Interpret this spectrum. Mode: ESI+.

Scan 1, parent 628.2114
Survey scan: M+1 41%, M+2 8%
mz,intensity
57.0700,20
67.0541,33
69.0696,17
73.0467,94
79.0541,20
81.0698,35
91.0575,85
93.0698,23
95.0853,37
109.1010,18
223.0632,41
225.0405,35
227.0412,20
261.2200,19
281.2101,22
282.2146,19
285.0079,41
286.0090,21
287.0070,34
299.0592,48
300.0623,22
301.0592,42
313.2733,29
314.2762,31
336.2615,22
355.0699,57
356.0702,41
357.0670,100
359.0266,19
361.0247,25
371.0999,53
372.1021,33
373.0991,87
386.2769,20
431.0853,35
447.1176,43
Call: Low-mass fragments fit 109.1010 C8H13+, 95.0853 C7H11+, 93.0698 C7H9+, 81.0698 C6H9+, 79.0541 C6H7+, 69.0696 C5H9+, 67.0541 C5H7+, 57.0700 C4H9+. No formula scored well. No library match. It comes off at 8.1 min. Energy setting: 32.

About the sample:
Organism or sample type: Mus musculus
MS platform: Thermo Q Exactive HF hybrid Orbitrap
Run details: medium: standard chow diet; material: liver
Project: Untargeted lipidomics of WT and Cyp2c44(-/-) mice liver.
